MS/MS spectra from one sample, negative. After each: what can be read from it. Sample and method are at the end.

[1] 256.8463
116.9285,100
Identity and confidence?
Likely inorganic or metal-containing ion. Confidence 0.80. Elutes at 437 s. Energy setting: 30.

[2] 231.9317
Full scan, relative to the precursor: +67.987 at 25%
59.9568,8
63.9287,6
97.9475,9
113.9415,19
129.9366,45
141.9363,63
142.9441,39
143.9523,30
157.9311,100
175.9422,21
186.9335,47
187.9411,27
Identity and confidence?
Likely inorganic or metal-containing ion. Confidence 0.80. Elutes at 437 s. Energy setting: 30.

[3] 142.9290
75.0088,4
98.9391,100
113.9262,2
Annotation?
Likely inorganic or metal-containing ion. Confidence 0.80. Elutes at 437 s. Energy setting: 30.

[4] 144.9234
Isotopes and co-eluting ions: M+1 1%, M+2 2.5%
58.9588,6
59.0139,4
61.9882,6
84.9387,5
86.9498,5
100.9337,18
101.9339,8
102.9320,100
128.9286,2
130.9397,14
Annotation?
Likely inorganic or metal-containing ion. Confidence 0.80. Elutes at 437 s. Energy setting: 30.

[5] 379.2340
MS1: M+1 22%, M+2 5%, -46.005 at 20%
84.9389,4
89.0666,3
99.1019,3
100.9337,3
116.9283,24
130.0567,3
130.8778,3
180.8985,3
226.9431,4
238.8354,34
239.8365,5
253.2013,3
275.1502,17 <C13H23O6->
310.7459,6
333.2287,100 <C17H33O6->
335.1650,4
What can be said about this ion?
Composition C18H35O8-; not identified further. A better scan would help confirm this. Confidence 0.96. Elutes at 437 s. Energy setting: 30.

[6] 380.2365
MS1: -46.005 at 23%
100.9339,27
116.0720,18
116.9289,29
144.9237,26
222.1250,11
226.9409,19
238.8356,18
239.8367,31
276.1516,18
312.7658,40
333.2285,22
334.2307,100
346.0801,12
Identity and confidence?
Composition C18H35O8-; not identified further. The selected precursor is its M+1 isotope peak. Elutes at 437 s. Energy setting: 30.

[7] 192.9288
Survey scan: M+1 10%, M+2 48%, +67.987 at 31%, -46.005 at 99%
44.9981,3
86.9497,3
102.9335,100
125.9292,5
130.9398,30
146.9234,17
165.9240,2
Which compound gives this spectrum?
Likely inorganic or metal-containing ion. Confidence 0.80. Elutes at 437 s. Energy setting: 30.

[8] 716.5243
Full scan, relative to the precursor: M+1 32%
116.9287,4
152.9959,21 <C3H6O5P->
241.2188,4
255.2329,100 <C16H31O2->
256.2370,3
281.2093,2
281.2485,36 <C18H33O2->
282.2520,2
370.3406,3
383.3533,3
460.2852,8
669.6226,12
670.6252,8
680.6218,16
716.5231,35 <C39H75NO8P- precursor>
What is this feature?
Ion C39H75NO8P-, likely [M-H]- of C39H76NO8P; structure open. Likely class: Glycerophospholipids. Confidence 0.98. Elutes at 438 s. Energy setting: 30.
Candidates for C39H76NO8P [M-H]-, with the chance of each: LNAPE 16:0/N-18:1, CCCCCCCCC=CCCCCCCCC(=O)NCCOP(=O)(O)OCC(O)COC(=O)CCCCCCCCCCCCCCC, p=24% | CCCCCCC=CCCCCCCCCCC(=O)OCC(O)COP(=O)(O)OCCNC(=O)CCCCCCCCCCCCCCC, p=3% | other, p=73%

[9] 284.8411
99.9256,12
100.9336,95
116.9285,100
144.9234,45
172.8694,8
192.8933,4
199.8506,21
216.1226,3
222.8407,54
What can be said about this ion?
Likely inorganic or metal-containing ion. Confidence 0.80. Elutes at 438 s. Energy setting: 30.

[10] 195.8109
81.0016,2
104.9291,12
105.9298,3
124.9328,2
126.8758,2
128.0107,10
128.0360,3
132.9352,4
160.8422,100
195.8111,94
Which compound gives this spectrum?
Likely inorganic or metal-containing ion. Confidence 0.80. Elutes at 438 s. Energy setting: 30.

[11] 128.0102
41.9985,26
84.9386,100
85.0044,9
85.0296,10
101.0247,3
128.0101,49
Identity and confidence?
Composition C3H2N3O3-; not identified further. A better scan would help confirm this. The spectrum may be mixed. Elutes at 438 s. Energy setting: 30.

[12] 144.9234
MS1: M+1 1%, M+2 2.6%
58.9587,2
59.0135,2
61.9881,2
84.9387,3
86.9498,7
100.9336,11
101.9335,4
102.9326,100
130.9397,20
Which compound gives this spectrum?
Likely inorganic or metal-containing ion. Confidence 0.80. Elutes at 438 s. Energy setting: 30.

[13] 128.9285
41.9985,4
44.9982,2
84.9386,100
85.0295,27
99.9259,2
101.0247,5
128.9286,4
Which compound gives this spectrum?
Likely inorganic or metal-containing ion. Confidence 0.80. The spectrum may be mixed. Elutes at 438 s. Energy setting: 30.

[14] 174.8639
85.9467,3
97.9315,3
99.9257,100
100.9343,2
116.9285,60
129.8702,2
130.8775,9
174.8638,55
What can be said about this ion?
Likely inorganic or metal-containing ion. Confidence 0.80. Elutes at 438 s. Energy setting: 30.

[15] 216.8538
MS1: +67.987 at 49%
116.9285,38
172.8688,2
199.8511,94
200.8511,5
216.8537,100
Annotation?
Likely inorganic or metal-containing ion. Confidence 0.80. Elutes at 439 s. Energy setting: 30.

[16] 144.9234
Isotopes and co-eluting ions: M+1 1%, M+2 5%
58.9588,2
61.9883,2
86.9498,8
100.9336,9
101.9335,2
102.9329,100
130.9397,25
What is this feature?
Likely inorganic or metal-containing ion. Confidence 0.80. Elutes at 439 s. Energy setting: 30.

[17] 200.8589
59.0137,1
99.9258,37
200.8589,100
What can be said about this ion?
Likely inorganic or metal-containing ion. A better scan would help confirm this. Confidence 0.64. Elutes at 439 s. Energy setting: 30.

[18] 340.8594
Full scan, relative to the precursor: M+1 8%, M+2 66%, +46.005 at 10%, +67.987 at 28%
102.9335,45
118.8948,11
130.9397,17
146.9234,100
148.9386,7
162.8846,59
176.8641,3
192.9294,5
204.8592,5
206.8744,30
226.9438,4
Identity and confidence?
Likely inorganic or metal-containing ion. Confidence 0.80. Elutes at 439 s. Energy setting: 30.

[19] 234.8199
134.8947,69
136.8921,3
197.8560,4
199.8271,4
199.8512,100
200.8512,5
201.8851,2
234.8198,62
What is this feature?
Likely inorganic or metal-containing ion. Confidence 0.80. Elutes at 439 s. Energy setting: 30.

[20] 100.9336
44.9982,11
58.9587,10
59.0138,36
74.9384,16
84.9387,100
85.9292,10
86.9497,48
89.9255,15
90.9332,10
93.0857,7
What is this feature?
Likely inorganic or metal-containing ion. Confidence 0.80. Elutes at 439 s. Energy setting: 30.

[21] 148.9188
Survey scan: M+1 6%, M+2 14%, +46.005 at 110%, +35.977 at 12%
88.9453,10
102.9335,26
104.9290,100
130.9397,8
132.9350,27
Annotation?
Likely inorganic or metal-containing ion. Confidence 0.80. Elutes at 439 s. Energy setting: 30.

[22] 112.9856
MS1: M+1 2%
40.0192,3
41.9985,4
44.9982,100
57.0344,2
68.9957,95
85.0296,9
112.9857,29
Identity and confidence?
Composition C2F3O2-; not identified further. Elutes at 440 s. Energy setting: 30.

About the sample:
Species: Lacticaseibacillus casei
Mass spectrometer: Thermo Orbitrap Exploris 120
Run details: medium: MRS; time: 2 hours; method: negative ion mode, reversed phase; genotype: evolved strain; treatment: hydrogen peroxide oxidative stress; dose: 1.5 mM; material: bacterial cells
Project: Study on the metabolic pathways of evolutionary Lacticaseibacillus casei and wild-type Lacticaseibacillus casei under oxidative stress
